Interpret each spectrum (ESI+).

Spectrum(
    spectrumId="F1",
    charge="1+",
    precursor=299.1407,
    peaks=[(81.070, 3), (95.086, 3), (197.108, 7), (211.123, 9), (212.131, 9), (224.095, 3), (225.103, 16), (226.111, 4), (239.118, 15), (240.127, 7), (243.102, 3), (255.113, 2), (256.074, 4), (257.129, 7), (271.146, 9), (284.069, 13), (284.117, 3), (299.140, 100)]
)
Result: Ion C17H19N2O3+, likely [M+H]+ of C17H18N2O3; structure open. RT 5.2 min.
Peak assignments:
  81.070: C6H9+
  95.086: C7H11+
  197.108: C13H13N2+
  211.123: C14H15N2+ loss of C3H4O3
  212.131: C14H16N2+•
  224.095: C14H12N2O+•
  225.103: C14H13N2O+ loss of C3H6O2
  226.111: C14H14N2O+•
  239.118: C15H15N2O+ loss of C2H4O2
  240.127: C15H16N2O+•
  243.102: C15H15O3+ loss of C2H4N2
  255.113: C15H15N2O2+ loss of C2H4O
  257.129: C15H17N2O2+ loss of C2H2O
  271.146: C16H19N2O2+ loss of CO
  284.117: C16H16N2O3+•
  299.140: precursor

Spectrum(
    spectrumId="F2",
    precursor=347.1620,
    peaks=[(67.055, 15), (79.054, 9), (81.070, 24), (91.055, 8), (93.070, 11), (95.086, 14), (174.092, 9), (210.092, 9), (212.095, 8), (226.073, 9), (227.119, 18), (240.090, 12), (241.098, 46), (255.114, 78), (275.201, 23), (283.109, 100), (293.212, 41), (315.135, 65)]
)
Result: Tentative composition C18H28KO4+. This ion alone may not settle the call. RT 5.3 min.
Peak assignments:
  67.055: C5H7+
  79.054: C6H7+
  81.070: C6H9+
  91.055: C7H7+
  93.070: C7H9+
  95.086: C7H11+
  227.119: C14H20K+
  240.090: C14H17KO+•
  255.114: C15H20KO+ loss of C3H8O3
  283.109: C16H20KO2+ loss of C2H8O2
  315.135: C17H24KO3+ loss of CH4O

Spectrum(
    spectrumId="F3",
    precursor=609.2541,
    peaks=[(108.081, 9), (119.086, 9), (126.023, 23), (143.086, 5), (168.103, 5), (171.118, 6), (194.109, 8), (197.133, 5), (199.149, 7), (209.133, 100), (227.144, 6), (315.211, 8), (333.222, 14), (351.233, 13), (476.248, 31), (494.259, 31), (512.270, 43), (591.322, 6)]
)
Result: Tentative composition C26H45N2O10S2+. Likely class: Steroids and steroid derivatives. RT 5.4 min.
Peak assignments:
  108.081: C7H10N+
  119.086: C9H11+
  126.023: C2H8NO3S+
  143.086: C11H11+
  168.103: C9H14NO2+
  171.118: C13H15+
  197.133: C15H17+
  199.149: C15H19+
  227.144: C16H19O+
  494.259: C23H44NO6S2+
  512.270: C26H42NO7S+ loss of H3NO3S
Ranked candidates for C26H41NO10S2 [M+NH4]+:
  CC(CCC(=O)NCCS(=O)(=O)O)C1CCC2C3C(=O)CC4CC(=O)CCC4(C)C3CC(OS(=O)(=O)O)C12C (in silico): 11%
  CC(CCC(=O)NCCS(=O)(=O)O)C1CCC2C3C(OS(=O)(=O)O)CC4=CC(=O)CCC4(C)C3CC(O)C12C (in silico): 4%
  none of these: 85%

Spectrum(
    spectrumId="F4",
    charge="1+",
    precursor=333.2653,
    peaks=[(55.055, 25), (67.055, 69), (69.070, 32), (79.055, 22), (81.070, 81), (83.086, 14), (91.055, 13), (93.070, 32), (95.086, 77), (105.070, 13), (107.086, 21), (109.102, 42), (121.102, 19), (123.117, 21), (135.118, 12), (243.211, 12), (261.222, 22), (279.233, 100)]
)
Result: Tentative composition C18H37O5+. This ion alone may not settle the call. RT 5.4 min.
Peak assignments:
  55.055: C4H7+
  67.055: C5H7+
  69.070: C5H9+
  79.055: C6H7+
  81.070: C6H9+
  83.086: C6H11+
  91.055: C7H7+
  93.070: C7H9+
  95.086: C7H11+
  105.070: C8H9+
  107.086: C8H11+
  109.102: C8H13+
  121.102: C9H13+
  123.117: C9H15+
  135.118: C10H15+
  243.211: C18H27+ loss of H10O5
  261.222: C18H29O+ loss of H8O4
  279.233: C18H31O2+ loss of 3 H2O

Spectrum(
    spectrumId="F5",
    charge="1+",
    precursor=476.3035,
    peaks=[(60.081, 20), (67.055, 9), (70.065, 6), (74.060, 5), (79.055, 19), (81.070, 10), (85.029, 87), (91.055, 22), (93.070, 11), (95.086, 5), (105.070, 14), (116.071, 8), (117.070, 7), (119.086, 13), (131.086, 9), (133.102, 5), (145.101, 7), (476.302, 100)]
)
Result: A weak lead: CAR 20:6;O2, C27H41NO6, [M+H]+. RT 5.6 min.
Peak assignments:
  60.081: C3H10N+
  67.055: C5H7+
  70.065: C4H8N+
  74.060: C3H8NO+
  79.055: C6H7+
  81.070: C6H9+
  85.029: C4H5O2+
  91.055: C7H7+
  93.070: C7H9+
  95.086: C7H11+
  105.070: C8H9+
  116.071: C5H10NO2+
  117.070: C9H9+
  119.086: C9H11+
  131.086: C10H11+
  133.102: C10H13+
  145.101: C11H13+
  476.302: precursor

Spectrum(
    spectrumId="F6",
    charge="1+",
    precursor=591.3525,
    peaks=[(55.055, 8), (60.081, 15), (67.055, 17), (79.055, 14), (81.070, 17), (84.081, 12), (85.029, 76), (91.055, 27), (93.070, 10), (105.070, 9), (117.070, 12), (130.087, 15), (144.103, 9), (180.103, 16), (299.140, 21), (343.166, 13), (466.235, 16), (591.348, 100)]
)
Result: Small ions: 117.070 C9H9+, 105.070 C8H9+, 93.070 C7H9+, 91.055 C7H7+, 85.029 C4H5O2+, 84.081 C5H10N+, 81.070 C6H9+, 79.055 C6H7+, 67.055 C5H7+, 60.081 C3H10N+, 55.055 C4H7+. Formula: undetermined. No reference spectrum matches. RT 5.8 min.

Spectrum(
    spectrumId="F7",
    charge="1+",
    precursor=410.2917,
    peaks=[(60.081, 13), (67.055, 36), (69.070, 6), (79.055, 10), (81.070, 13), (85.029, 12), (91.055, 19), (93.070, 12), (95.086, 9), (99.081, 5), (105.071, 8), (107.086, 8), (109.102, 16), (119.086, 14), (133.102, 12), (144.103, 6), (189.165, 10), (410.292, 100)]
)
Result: Ion C23H40NO5+, likely [M+H]+ of C23H39NO5; structure open. RT 6.0 min.
Peak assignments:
  60.081: C3H10N+
  67.055: C5H7+
  69.070: C5H9+
  79.055: C6H7+
  81.070: C6H9+
  85.029: C4H5O2+
  91.055: C7H7+
  93.070: C7H9+
  95.086: C7H11+
  99.081: C6H11O+
  105.071: C8H9+
  107.086: C8H11+
  109.102: C8H13+
  119.086: C9H11+
  133.102: C10H13+
  144.103: C7H14NO2+
  189.165: C14H21+
  410.292: precursor

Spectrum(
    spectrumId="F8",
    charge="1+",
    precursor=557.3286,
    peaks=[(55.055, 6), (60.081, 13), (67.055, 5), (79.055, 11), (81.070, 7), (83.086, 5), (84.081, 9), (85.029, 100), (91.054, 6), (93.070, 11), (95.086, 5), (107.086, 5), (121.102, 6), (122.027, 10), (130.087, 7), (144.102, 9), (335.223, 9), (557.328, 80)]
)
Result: Small ions: 121.102 C9H13+, 95.086 C7H11+, 93.070 C7H9+, 91.054 C7H7+, 85.029 C4H5O2+, 84.081 C5H10N+, 83.086 C6H11+, 81.070 C6H9+, 79.055 C6H7+, 67.055 C5H7+, 60.081 C3H10N+, 55.055 C4H7+. Formula: undetermined. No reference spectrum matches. RT 6.0 min.

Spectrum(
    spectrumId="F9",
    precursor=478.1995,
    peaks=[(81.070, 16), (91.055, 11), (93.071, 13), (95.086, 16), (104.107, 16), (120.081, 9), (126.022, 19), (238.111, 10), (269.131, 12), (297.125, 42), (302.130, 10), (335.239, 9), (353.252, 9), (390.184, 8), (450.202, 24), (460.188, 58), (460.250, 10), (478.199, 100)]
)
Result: Tentative composition C26H28N3O6+. RT 6.0 min.
Peak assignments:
  81.070: C6H9+
  91.055: C7H7+
  93.071: C7H9+
  95.086: C7H11+
  104.107: C5H14NO+
  120.081: C8H10N+
  238.111: C15H14N2O+•
  269.131: C16H17N2O2+
  297.125: C17H17N2O3+
  302.130: C19H16N3O+
  390.184: C23H24N3O3+ loss of C3H4O3
  450.202: C25H28N3O5+ loss of CO
  460.188: C26H26N3O5+ loss of H2O
  478.199: precursor

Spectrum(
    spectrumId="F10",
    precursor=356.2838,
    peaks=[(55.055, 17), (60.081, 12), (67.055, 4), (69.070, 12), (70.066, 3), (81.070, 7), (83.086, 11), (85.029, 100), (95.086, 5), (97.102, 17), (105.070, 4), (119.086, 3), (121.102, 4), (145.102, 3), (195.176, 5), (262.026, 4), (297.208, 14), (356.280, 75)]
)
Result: Ion C20H38NO4+, likely [M+H]+ of C20H37NO4; structure open. This scan alone may not settle the call. RT 6.1 min.
Peak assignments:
  55.055: C4H7+
  60.081: C3H10N+
  69.070: C5H9+
  81.070: C6H9+
  83.086: C6H11+
  85.029: C4H5O2+
  95.086: C7H11+
  97.102: C7H13+
  105.070: C8H9+
  195.176: C13H23O+
  297.208: C17H29O4+ loss of C3H9N
  356.280: precursor

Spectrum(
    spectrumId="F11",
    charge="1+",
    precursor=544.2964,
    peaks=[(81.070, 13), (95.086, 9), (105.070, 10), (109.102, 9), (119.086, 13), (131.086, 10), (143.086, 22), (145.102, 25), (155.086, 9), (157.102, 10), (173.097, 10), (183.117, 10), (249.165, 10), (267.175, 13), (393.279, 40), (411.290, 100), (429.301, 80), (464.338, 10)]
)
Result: Ion C27H46NO8S+, likely [M+NH4]+ of C27H42O8S; structure open. RT 6.1 min.

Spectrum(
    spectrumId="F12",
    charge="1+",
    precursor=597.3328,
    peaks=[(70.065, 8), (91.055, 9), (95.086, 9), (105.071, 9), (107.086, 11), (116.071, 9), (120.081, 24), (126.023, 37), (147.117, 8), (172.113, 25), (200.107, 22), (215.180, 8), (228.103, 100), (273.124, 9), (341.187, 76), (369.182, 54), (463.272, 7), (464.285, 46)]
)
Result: Small ions: 172.113 C12H14N+, 147.117 C11H15+, 120.081 C8H10N+, 116.071 C5H10NO2+, 107.086 C8H11+, 105.071 C8H9+, 95.086 C7H11+, 91.055 C7H7+, 70.065 C4H8N+. Formula: undetermined. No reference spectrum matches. RT 6.2 min.

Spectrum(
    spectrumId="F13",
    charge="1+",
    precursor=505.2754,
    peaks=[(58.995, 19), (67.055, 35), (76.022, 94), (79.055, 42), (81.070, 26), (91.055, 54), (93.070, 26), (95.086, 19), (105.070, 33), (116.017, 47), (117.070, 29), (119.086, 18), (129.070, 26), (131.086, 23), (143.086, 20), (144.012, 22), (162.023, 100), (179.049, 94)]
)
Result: Tentative composition C27H41N2O5S+. RT 6.3 min.
Peak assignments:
  58.995: C2H3S+
  67.055: C5H7+
  76.022: C2H6NS+
  79.055: C6H7+
  81.070: C6H9+
  91.055: C7H7+
  93.070: C7H9+
  95.086: C7H11+
  105.070: C8H9+
  116.017: C4H6NOS+
  117.070: C9H9+
  119.086: C9H11+
  129.070: C10H9+
  131.086: C10H11+
  143.086: C11H11+
  144.012: C5H6NO2S+
  162.023: C5H8NO3S+

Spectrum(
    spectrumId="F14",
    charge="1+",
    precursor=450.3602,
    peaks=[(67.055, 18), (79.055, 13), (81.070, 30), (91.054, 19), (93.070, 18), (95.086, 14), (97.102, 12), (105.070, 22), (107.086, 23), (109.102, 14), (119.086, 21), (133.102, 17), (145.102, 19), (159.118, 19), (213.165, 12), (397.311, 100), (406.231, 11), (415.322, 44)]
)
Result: Ion C27H48NO4+, likely [M+NH4]+ of C27H44O4; structure open. Likely class: Steroids and steroid derivatives. RT 6.5 min.
Peak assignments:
  67.055: C5H7+
  79.055: C6H7+
  81.070: C6H9+
  91.054: C7H7+
  93.070: C7H9+
  95.086: C7H11+
  97.102: C7H13+
  105.070: C8H9+
  107.086: C8H11+
  109.102: C8H13+
  119.086: C9H11+
  133.102: C10H13+
  145.102: C11H13+
  159.118: C12H15+
  213.165: C16H21+
  397.311: C27H41O2+ loss of 2 H2O + NH3
  415.322: C27H43O3+ loss of H2O + NH3
Ranked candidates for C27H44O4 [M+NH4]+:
  3beta,7alpha-Dihydroxy-5-cholestenoate, CC(CCCC(C)C1CCC2C3C(O)C=C4CC(O)CCC4(C)C3CCC12C)C(=O)O: 17%
  CC(CCCC(C)C1CCC2C3=CCC4CC(O)CCC4(C)C3CC(O)C21C)C(=O)O (in silico): 3%
  none of these: 80%

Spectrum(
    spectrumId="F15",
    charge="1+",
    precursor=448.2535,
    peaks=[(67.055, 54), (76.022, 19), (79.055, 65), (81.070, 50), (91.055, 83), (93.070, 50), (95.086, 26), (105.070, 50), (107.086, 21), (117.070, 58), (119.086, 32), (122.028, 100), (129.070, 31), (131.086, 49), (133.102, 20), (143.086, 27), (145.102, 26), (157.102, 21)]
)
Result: Tentative composition C25H38NO4S+. RT 6.6 min.
Peak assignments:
  67.055: C5H7+
  76.022: C2H6NS+
  79.055: C6H7+
  81.070: C6H9+
  91.055: C7H7+
  93.070: C7H9+
  95.086: C7H11+
  105.070: C8H9+
  107.086: C8H11+
  117.070: C9H9+
  119.086: C9H11+
  122.028: C3H8NO2S+
  129.070: C10H9+
  131.086: C10H11+
  133.102: C10H13+
  143.086: C11H11+
  145.102: C11H13+
  157.102: C12H13+

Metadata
Species: Mus musculus
Instrument: Q Exactive
Study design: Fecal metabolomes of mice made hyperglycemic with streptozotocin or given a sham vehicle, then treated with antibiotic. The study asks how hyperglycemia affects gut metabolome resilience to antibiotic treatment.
Run details: material: feces; method: Q Exactive; strain: C57BL/6J
Title: Hyperglycemic Gut Antibiotic Resilience
